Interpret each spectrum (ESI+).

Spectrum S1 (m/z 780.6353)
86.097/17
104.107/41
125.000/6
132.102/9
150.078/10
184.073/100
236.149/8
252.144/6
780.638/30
Small ions: 150.078 C6H8N5+, 132.102 C6H14NO2+, 104.107 C5H14NO+, 86.097 C5H12N+. Possible markers: 104.107 (choline). Retention 340 s.

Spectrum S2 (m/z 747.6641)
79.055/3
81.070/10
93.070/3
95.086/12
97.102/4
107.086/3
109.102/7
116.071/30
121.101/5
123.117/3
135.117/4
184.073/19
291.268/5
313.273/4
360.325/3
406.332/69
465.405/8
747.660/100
Small ions: 116.071 C5H10NO2+, 109.102 C8H13+, 97.102 C7H13+, 95.086 C7H11+, 93.070 C7H9+, 81.070 C6H9+. Retention 347 s.

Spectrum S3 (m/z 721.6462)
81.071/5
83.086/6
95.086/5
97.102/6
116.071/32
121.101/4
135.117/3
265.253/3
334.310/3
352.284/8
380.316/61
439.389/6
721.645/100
Small ions: 116.071 C5H10NO2+, 97.102 C7H13+, 95.086 C7H11+, 83.086 C6H11+, 81.071 C6H9+. Ranked ion formulas (unconfirmed): C44H85N2O5+ 0.28. Retention 340 s.

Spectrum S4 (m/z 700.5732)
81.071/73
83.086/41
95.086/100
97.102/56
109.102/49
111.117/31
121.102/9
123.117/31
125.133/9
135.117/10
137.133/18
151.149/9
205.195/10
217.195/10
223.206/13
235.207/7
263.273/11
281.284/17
Small ions: 151.149 C11H19+, 137.133 C10H17+, 125.133 C9H17+, 111.117 C8H15+, 109.102 C8H13+, 97.102 C7H13+, 95.086 C7H11+, 83.086 C6H11+, 81.071 C6H9+. Ranked ion formulas (unconfirmed): C40H78NO8+ 0.49. Retention 333 s.

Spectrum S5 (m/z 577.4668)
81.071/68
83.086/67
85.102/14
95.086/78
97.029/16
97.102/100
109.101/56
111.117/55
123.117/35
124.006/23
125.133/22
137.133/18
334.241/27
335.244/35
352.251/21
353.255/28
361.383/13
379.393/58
[M+H]+ of C32H64O8; a weak lead is CC(O)CCCCCCCCCCCCCCCCCCCCCC(O)CCOC1OC(CO)C(O)C(O)C1O or something close to it. Likely class: Fatty Acyls. (p = 0.52). Retention 343 s.
Annotated peaks: m/z 81.071 C6H9+; m/z 83.086 C6H11+; m/z 85.102 C6H13+; m/z 95.086 C7H11+; m/z 97.029 C5H5O2+; m/z 97.102 C7H13+; m/z 109.101 C8H13+; m/z 111.117 C8H15+; m/z 125.133 C9H17+; m/z 137.133 C10H17+; m/z 335.244 C17H35O6+; m/z 353.255 C17H37O7+; m/z 379.393 C26H51O+
Ranked candidates for C32H64O8 [M+H]+: CC(O)CCCCCCCCCCCCCCCCCCCCCC(O)CCOC1OC(CO)C(O)C(O)C1O, p=0.52; none of these, p=0.48

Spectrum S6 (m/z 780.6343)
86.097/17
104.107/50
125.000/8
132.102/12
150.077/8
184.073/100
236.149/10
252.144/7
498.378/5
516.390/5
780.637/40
Small ions: 150.077 C6H8N5+, 132.102 C6H14NO2+, 104.107 C5H14NO+, 86.097 C5H12N+. Possible markers: 104.107 (choline). Retention 346 s.

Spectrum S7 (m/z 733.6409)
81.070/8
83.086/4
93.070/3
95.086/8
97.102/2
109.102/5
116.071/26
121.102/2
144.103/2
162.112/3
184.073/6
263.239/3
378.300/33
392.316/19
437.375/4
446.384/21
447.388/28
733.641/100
Small ions: 162.112 C7H16NO3+, 144.103 C7H14NO2+, 116.071 C5H10NO2+, 109.102 C8H13+, 97.102 C7H13+, 95.086 C7H11+, 93.070 C7H9+, 83.086 C6H11+, 81.070 C6H9+. Retention 343 s.

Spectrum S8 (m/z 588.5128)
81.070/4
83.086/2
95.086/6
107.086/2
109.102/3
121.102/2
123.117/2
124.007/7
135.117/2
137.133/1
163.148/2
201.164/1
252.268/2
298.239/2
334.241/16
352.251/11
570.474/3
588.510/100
Small ions: 163.148 C12H19+, 137.133 C10H17+, 109.102 C8H13+, 107.086 C8H11+, 95.086 C7H11+, 83.086 C6H11+, 81.070 C6H9+. Retention 334 s.

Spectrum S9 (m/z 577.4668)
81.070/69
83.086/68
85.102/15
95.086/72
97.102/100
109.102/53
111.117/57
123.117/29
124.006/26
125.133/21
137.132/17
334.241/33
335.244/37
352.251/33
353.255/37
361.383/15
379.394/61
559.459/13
[M+H]+ of C32H64O8; a weak lead is CC(O)CCCCCCCCCCCCCCCCCCCCCC(O)CCOC1OC(CO)C(O)C(O)C1O or something close to it. Likely class: Fatty Acyls. (p = 0.52). Retention 332 s.
Annotated peaks: m/z 81.070 C6H9+; m/z 83.086 C6H11+; m/z 85.102 C6H13+; m/z 95.086 C7H11+; m/z 97.102 C7H13+; m/z 109.102 C8H13+; m/z 111.117 C8H15+; m/z 125.133 C9H17+; m/z 137.132 C10H17+; m/z 335.244 C17H35O6+; m/z 353.255 C17H37O7+; m/z 379.394 C26H51O+; m/z 559.459 C32H63O7+ (loss of H2O)
Ranked candidates for C32H64O8 [M+H]+: CC(O)CCCCCCCCCCCCCCCCCCCCCC(O)CCOC1OC(CO)C(O)C(O)C1O, p=0.52; none of these, p=0.48

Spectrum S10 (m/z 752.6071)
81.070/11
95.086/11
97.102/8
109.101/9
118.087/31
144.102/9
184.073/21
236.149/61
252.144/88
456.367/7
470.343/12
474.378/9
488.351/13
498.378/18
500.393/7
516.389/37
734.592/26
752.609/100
Small ions: 144.102 C7H14NO2+, 118.087 C5H12NO2+, 109.101 C8H13+, 97.102 C7H13+, 95.086 C7H11+, 81.070 C6H9+. Retention 348 s.

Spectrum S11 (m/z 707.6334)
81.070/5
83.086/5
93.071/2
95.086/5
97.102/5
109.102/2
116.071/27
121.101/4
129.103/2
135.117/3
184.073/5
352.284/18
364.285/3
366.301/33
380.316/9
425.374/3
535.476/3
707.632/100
Small ions: 129.103 C6H13N2O+, 116.071 C5H10NO2+, 109.102 C8H13+, 97.102 C7H13+, 95.086 C7H11+, 93.071 C7H9+, 83.086 C6H11+, 81.070 C6H9+. Retention 336 s.

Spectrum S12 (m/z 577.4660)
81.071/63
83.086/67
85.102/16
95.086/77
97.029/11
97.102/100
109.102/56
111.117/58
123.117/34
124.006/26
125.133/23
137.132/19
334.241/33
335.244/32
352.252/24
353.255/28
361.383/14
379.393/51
[M+H]+ of C32H64O8; a weak lead is CC(O)CCCCCCCCCCCCCCCCCCCCCC(O)CCOC1OC(CO)C(O)C(O)C1O or something close to it. Likely class: Fatty Acyls. (p = 0.52). Retention 338 s.
Annotated peaks: m/z 81.071 C6H9+; m/z 83.086 C6H11+; m/z 85.102 C6H13+; m/z 95.086 C7H11+; m/z 97.029 C5H5O2+; m/z 97.102 C7H13+; m/z 109.102 C8H13+; m/z 111.117 C8H15+; m/z 125.133 C9H17+; m/z 137.132 C10H17+; m/z 335.244 C17H35O6+; m/z 353.255 C17H37O7+; m/z 379.393 C26H51O+
Ranked candidates for C32H64O8 [M+H]+: CC(O)CCCCCCCCCCCCCCCCCCCCCC(O)CCOC1OC(CO)C(O)C(O)C1O, p=0.52; none of these, p=0.48

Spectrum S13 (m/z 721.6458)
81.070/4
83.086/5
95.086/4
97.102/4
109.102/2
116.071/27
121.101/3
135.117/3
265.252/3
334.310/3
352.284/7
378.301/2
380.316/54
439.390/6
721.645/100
Small ions: 116.071 C5H10NO2+, 97.102 C7H13+, 95.086 C7H11+, 83.086 C6H11+, 81.070 C6H9+. Ranked ion formulas (unconfirmed): C44H85N2O5+ 0.37. Retention 347 s.

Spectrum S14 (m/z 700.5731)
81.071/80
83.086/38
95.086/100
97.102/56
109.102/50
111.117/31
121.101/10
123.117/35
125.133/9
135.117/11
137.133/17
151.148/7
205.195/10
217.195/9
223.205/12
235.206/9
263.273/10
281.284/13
Ranked ion formulas (unconfirmed): C40H78NO8+ 0.57. If right, neutral C40H77NO8, [M+H]+. If C40H78NO8+: peaks explained: 281.284 C19H37O+, 263.273 C19H35+, 235.206 C16H27O+, 223.205 C15H27O+, 217.195 C16H25+, 205.195 C15H25+, 151.148 C11H19+, 137.133 C10H17+, 125.133 C9H17+, 111.117 C8H15+, 109.102 C8H13+, 97.102 C7H13+, 95.086 C7H11+, 83.086 C6H11+, 81.071 C6H9+. Retention 339 s.

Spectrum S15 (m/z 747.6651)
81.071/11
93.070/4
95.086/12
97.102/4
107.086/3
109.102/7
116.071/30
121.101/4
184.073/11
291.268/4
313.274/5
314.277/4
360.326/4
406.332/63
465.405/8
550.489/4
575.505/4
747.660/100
Small ions: 116.071 C5H10NO2+, 109.102 C8H13+, 107.086 C8H11+, 97.102 C7H13+, 95.086 C7H11+, 93.070 C7H9+, 81.071 C6H9+. Retention 335 s.

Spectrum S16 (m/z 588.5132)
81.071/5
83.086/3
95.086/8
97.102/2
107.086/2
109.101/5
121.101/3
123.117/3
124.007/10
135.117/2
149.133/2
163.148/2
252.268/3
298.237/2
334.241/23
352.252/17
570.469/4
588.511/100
Small ions: 163.148 C12H19+, 149.133 C11H17+, 109.101 C8H13+, 107.086 C8H11+, 97.102 C7H13+, 95.086 C7H11+, 83.086 C6H11+, 81.071 C6H9+. Retention 346 s.

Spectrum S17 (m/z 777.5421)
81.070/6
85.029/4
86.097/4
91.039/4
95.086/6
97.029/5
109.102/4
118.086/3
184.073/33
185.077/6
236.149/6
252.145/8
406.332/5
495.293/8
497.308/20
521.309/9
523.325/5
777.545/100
Small ions: 118.086 C5H12NO2+, 109.102 C8H13+, 97.029 C5H5O2+, 95.086 C7H11+, 91.039 C3H7O3+, 86.097 C5H12N+, 85.029 C4H5O2+, 81.070 C6H9+. Retention 338 s.

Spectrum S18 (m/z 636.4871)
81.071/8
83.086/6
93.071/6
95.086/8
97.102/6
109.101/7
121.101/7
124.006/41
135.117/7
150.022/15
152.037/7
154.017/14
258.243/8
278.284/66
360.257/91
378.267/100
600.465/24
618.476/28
C34H70NO7S+; most likely C34H69NO7S as [M+H]+. No structure assigned. (p = 0.77). Retention 331 s.
Annotated peaks: m/z 81.071 C6H9+; m/z 83.086 C6H11+; m/z 93.071 C7H9+; m/z 95.086 C7H11+; m/z 97.102 C7H13+; m/z 109.101 C8H13+; m/z 124.006 C2H6NO3S+; m/z 150.022 C4H8NO3S+; m/z 152.037 C4H10NO3S+; m/z 154.017 C3H8NO4S+; m/z 258.243 C15H32NO2+; m/z 278.284 C19H36N+; m/z 360.257 C19H38NO3S+; m/z 378.267 C19H40NO4S+; m/z 600.465 C34H66NO5S+ (loss of 2 H2O); m/z 618.476 C34H68NO6S+ (loss of H2O)

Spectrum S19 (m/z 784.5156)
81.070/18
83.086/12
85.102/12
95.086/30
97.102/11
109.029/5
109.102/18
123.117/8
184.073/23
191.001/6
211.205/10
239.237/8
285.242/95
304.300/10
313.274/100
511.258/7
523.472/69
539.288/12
Small ions: 109.102 C8H13+, 97.102 C7H13+, 95.086 C7H11+, 85.102 C6H13+, 83.086 C6H11+, 81.070 C6H9+. Retention 337 s.

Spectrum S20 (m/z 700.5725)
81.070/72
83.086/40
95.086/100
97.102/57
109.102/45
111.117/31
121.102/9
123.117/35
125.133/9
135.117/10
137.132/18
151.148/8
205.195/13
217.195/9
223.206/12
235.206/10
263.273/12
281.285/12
Ranked ion formulas (unconfirmed): C40H78NO8+ 0.86. If right, neutral C40H77NO8, [M+H]+. If C40H78NO8+: main product ions: 281.285 C19H37O+, 263.273 C19H35+, 235.206 C16H27O+, 223.206 C15H27O+, 217.195 C16H25+, 205.195 C15H25+, 151.148 C11H19+, 137.132 C10H17+, 125.133 C9H17+, 111.117 C8H15+, 109.102 C8H13+, 97.102 C7H13+, 95.086 C7H11+, 83.086 C6H11+, 81.070 C6H9+. Retention 345 s.

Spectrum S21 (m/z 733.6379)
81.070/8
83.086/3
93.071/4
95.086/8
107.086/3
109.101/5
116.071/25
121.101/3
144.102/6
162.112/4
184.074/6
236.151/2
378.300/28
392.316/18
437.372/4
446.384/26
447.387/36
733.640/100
Small ions: 162.112 C7H16NO3+, 144.102 C7H14NO2+, 116.071 C5H10NO2+, 109.101 C8H13+, 107.086 C8H11+, 95.086 C7H11+, 93.071 C7H9+, 83.086 C6H11+, 81.070 C6H9+. Retention 348 s.

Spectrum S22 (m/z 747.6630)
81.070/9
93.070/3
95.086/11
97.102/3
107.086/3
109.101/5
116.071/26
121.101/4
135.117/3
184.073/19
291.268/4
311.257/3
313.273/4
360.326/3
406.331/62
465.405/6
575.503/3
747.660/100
Small ions: 116.071 C5H10NO2+, 109.101 C8H13+, 95.086 C7H11+, 81.070 C6H9+. Retention 342 s.

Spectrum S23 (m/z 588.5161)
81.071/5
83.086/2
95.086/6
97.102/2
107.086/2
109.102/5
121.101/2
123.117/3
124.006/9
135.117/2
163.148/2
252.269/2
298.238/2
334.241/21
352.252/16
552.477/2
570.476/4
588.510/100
Small ions: 163.148 C12H19+, 109.102 C8H13+, 107.086 C8H11+, 97.102 C7H13+, 95.086 C7H11+, 83.086 C6H11+, 81.071 C6H9+. Retention 342 s.

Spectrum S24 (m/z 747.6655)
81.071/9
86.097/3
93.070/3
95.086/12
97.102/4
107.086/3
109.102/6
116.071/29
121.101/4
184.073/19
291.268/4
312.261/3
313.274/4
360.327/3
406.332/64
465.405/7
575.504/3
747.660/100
Small ions: 116.071 C5H10NO2+, 109.102 C8H13+, 97.102 C7H13+, 95.086 C7H11+, 93.070 C7H9+, 81.071 C6H9+. Retention 341 s.

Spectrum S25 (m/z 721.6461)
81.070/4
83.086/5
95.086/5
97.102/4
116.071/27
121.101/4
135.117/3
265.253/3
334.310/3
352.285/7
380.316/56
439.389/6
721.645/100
Small ions: 116.071 C5H10NO2+, 97.102 C7H13+, 95.086 C7H11+, 83.086 C6H11+, 81.070 C6H9+. Ranked ion formulas (unconfirmed): C44H85N2O5+ 0.33. Retention 334 s.

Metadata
Instrument: Q Exactive
Sample metadata: run type: blank
Dataset: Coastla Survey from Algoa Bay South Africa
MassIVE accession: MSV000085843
